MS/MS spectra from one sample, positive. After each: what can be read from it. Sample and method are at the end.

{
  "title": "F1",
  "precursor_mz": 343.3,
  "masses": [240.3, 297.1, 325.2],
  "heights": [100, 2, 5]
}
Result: The ion is C19H39N2O3+. This scan alone may not settle the call. (p = 0.96). RT 1961 s. Energy setting: 35.

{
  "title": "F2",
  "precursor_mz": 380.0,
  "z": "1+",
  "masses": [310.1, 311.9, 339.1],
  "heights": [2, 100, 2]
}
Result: Likely inorganic or metal-containing ion. This scan alone may not settle the call. (p = 0.78). RT 1962 s. Energy setting: 35.

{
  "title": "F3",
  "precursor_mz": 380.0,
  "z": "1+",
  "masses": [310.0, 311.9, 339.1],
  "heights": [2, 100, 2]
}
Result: Likely inorganic or metal-containing ion. This scan alone may not settle the call. (p = 0.78). RT 1964 s. Energy setting: 35.

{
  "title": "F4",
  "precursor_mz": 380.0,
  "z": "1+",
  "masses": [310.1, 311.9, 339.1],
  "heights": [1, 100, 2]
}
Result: Likely inorganic or metal-containing ion. This scan alone may not settle the call. (p = 0.78). RT 1968 s. Energy setting: 35.

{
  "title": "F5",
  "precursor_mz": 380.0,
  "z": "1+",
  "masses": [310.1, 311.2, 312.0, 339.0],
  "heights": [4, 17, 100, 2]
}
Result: Likely inorganic or metal-containing ion. This scan alone may not settle the call. (p = 0.78). RT 1970 s. Energy setting: 35.

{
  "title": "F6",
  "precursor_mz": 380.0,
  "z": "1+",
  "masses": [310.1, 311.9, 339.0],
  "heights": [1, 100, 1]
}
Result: Likely inorganic or metal-containing ion. This scan alone may not settle the call. (p = 0.78). RT 1974 s. Energy setting: 35.

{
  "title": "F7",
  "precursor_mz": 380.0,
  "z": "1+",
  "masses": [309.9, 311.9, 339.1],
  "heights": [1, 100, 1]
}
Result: Likely inorganic or metal-containing ion. This scan alone may not settle the call. (p = 0.78). RT 1978 s. Energy setting: 35.

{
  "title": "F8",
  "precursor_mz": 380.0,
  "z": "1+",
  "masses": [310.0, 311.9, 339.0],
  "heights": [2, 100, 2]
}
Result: Likely inorganic or metal-containing ion. This scan alone may not settle the call. (p = 0.78). RT 1980 s. Energy setting: 35.

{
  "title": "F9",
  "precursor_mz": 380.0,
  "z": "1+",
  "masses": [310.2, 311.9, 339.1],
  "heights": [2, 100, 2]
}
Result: Likely inorganic or metal-containing ion. This scan alone may not settle the call. (p = 0.78). RT 1986 s. Energy setting: 35.

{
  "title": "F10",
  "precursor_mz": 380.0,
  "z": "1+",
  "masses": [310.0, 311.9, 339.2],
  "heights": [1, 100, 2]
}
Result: Likely inorganic or metal-containing ion. This scan alone may not settle the call. (p = 0.78). RT 1988 s. Energy setting: 35.

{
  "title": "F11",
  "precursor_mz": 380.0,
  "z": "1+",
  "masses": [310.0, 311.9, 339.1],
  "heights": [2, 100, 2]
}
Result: Likely inorganic or metal-containing ion. This scan alone may not settle the call. (p = 0.78). RT 1996 s. Energy setting: 35.

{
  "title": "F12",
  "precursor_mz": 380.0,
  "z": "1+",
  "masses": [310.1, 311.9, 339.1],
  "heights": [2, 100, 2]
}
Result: Likely inorganic or metal-containing ion. This scan alone may not settle the call. (p = 0.78). RT 1998 s. Energy setting: 35.

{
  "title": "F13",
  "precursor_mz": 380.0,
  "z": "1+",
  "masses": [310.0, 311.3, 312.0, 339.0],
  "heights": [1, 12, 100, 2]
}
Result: Likely inorganic or metal-containing ion. This scan alone may not settle the call. (p = 0.78). RT 2003 s. Energy setting: 35.

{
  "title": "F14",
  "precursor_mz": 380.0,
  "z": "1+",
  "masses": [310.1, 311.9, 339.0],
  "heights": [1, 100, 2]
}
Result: Likely inorganic or metal-containing ion. This scan alone may not settle the call. (p = 0.78). RT 2005 s. Energy setting: 35.

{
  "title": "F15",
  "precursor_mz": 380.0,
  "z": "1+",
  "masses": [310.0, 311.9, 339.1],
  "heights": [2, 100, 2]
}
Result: Likely inorganic or metal-containing ion. This scan alone may not settle the call. (p = 0.78). RT 2011 s. Energy setting: 35.

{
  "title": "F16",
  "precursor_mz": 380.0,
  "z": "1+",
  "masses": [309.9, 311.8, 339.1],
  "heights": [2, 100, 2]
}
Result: Likely inorganic or metal-containing ion. This scan alone may not settle the call. (p = 0.78). RT 2015 s. Energy setting: 35.

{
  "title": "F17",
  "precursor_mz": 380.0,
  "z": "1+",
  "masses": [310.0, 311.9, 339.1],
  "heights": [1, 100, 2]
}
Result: Likely inorganic or metal-containing ion. This scan alone may not settle the call. (p = 0.78). RT 2017 s. Energy setting: 35.

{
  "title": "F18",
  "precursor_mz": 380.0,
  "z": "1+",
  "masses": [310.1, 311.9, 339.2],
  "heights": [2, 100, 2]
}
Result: Likely inorganic or metal-containing ion. This scan alone may not settle the call. (p = 0.78). RT 2019 s. Energy setting: 35.

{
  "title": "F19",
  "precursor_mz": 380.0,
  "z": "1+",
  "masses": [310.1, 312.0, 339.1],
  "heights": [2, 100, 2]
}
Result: Likely inorganic or metal-containing ion. This scan alone may not settle the call. (p = 0.78). RT 2029 s. Energy setting: 35.

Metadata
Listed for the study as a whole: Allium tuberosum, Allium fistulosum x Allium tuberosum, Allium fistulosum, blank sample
Acquired on: LTQ-FT (Thermo Fisher Scientific)
Run details: organism: Allium tuberosum; tissue: leaf; cultivar: Kinumidori
Title: Comaparaive metabolite analysis of three Allium species
Repository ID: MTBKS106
